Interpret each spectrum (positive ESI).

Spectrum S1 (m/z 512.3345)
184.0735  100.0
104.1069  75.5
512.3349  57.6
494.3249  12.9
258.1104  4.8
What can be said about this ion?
Tentatively the lipid LPC 16:0;O (C24H50NO8P, [M+H]+). Confidence 0.97. Retention 399 s.
Fragment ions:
  104.1069: C5H14NO+
  184.0735: C5H15NO4P+
  258.1104: C8H21NO6P+
  494.3249: C24H49NO7P+ (H2O lost)
  512.3349: C24H51NO8P+ precursor

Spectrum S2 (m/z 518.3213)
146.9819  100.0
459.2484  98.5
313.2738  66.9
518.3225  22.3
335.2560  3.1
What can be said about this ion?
Tentatively the lipid LPC 16:0 (C24H50NO7P, [M+Na]+). Confidence 0.64. Retention 431 s.
Fragment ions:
  146.9819: C2H5NaO4P+
  313.2738: C19H37O3+
  459.2484: C21H41NaO7P+ (C3H9N lost)
  518.3225: C24H50NNaO7P+ precursor

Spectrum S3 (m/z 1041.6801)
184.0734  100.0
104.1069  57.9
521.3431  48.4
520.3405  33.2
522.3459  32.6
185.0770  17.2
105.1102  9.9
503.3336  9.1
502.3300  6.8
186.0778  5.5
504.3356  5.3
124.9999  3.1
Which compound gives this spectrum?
Tentative composition C52H101N2O14P2+. What was isolated is the M+2 isotope of that ion. Confidence 0.66. Retention 411 s.

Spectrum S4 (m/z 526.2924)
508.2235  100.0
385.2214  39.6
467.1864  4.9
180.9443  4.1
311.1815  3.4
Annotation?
Tentative composition C27H45NO7P+. This scan alone may not settle the call. Much of the strong signal is not assigned to this ion. Retention 400 s.

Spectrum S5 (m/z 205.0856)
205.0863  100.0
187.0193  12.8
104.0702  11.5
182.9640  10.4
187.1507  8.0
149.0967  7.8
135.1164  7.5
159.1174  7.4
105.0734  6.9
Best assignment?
Tentative composition C12H13O3+. This scan alone may not settle the call. Retention 422 s.

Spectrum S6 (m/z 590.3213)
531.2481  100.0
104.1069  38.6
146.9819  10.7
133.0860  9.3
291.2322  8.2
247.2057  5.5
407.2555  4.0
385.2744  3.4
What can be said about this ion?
Tentatively the lipid LPC 22:6 (C30H50NO7P, [M+Na]+). Confidence 0.64. Retention 396 s.
Fragment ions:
  104.1069: C5H14NO+
  146.9819: C2H5NaO4P+
  247.2057: C17H27O+
  291.2322: C19H31O2+
  531.2481: C27H41NaO7P+ (C3H9N lost)

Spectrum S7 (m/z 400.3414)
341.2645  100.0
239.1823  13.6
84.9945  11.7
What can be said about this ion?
Composition C23H46NO4+; not identified further. Much of the strong signal is not assigned to this ion. Retention 432 s.

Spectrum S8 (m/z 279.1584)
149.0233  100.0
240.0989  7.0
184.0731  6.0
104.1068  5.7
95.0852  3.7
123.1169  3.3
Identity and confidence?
Tentatively Dibutyl phthalate, CCCCOC(=O)c1ccccc1C(=O)OCCCC or a related isomer (C16H22O4, [M+H]+). Class: Benzene and substituted derivatives. Confidence 0.51. Retention 414 s.
Structure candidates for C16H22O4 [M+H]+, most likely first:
  Dibutyl phthalate, CCCCOC(=O)c1ccccc1C(=O)OCCCC (0.51)
  Diisobutyl phthalate, CC(C)COC(=O)c1ccccc1C(=O)OCC(C)C (0.07)
  MEHP, CCCCC(CC)COC(=O)c1ccccc1C(=O)O (0.05)
  none of these (0.37)
Fragment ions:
  149.0233: C8H5O3+

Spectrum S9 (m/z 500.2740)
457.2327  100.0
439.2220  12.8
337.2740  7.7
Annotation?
Tentatively the lipid LPE 18:2 (C23H44NO7P, [M+Na]+). Confidence 0.53. Retention 425 s.
Fragment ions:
  337.2740: C21H37O3+
  439.2220: C21H37NaO6P+ (C2H7NO lost)
  457.2327: C21H39NaO7P+ (C2H5N lost)

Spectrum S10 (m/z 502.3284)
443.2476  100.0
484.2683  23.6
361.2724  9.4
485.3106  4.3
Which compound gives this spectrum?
Tentative composition C26H49NO6P+. This scan alone may not settle the call. Much of the strong signal is not assigned to this ion. Retention 410 s.

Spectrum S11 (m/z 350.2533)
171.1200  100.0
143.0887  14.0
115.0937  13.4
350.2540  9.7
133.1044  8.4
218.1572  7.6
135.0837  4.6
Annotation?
Ranked ion formulas (unconfirmed): C18H40NOS2+ (82% of fragment height). Retention 429 s.

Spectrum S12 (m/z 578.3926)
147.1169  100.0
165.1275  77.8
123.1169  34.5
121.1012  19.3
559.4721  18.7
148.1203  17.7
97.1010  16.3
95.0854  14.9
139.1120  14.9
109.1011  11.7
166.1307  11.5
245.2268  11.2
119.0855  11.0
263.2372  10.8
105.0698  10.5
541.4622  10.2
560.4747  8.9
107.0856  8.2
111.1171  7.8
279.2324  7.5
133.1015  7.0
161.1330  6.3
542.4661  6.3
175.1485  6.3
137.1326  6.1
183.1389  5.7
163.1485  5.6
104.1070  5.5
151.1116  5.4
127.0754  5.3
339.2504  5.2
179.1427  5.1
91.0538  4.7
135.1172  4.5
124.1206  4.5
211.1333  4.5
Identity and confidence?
Low-mass fragments fit 165.1275 C11H17O+, 163.1485 C12H19+, 161.1330 C12H17+, 151.1116 C10H15O+, 147.1169 C11H15+, 139.1120 C9H15O+, 137.1326 C10H17+, 133.1015 C10H13+, 127.0754 C7H11O2+, 123.1169 C9H15+, 121.1012 C9H13+, 119.0855 C9H11+, 111.1171 C8H15+, 109.1011 C8H13+, 107.0856 C8H11+, 105.0698 C8H9+, 104.1070 C5H14NO+, 97.1010 C7H13+, 95.0854 C7H11+. Retention 419 s.

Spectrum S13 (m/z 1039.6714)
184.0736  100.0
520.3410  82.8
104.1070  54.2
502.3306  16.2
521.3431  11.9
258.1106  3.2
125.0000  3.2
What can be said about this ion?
Tentative composition C52H101N2O14P2+. Class: Glycerophospholipids. Confidence 0.84. Retention 409 s.
Fragment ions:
  104.1070: C5H14NO+
  184.0736: C5H15NO4P+

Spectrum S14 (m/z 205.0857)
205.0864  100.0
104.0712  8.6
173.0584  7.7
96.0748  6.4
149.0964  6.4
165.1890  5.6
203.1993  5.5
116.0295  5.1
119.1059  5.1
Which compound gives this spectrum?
Composition C12H13O3+; not identified further. This scan alone may not settle the call. Retention 399 s.

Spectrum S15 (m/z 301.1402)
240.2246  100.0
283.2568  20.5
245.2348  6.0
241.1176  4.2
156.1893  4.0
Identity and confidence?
Composition C16H22NaO4+; not identified further. Another ion of the same compound would help confirm this. Much of the strong signal is not assigned to this ion. Retention 417 s.

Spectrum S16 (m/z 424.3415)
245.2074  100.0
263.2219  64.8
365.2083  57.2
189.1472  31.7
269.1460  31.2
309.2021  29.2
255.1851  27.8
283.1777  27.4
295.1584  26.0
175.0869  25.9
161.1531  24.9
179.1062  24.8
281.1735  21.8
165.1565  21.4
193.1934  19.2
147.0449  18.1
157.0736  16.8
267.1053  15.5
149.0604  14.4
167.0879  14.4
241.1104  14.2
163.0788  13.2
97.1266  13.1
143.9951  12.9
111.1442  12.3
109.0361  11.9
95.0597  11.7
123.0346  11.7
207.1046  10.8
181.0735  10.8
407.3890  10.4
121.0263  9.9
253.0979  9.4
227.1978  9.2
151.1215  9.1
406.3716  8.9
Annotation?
Tentative composition C25H46NO4+. This scan alone may not settle the call. Much of the strong signal is not assigned to this ion. Retention 394 s.

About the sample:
Species: Homo sapiens
Instrument: LTQ Velos ETD
Sample: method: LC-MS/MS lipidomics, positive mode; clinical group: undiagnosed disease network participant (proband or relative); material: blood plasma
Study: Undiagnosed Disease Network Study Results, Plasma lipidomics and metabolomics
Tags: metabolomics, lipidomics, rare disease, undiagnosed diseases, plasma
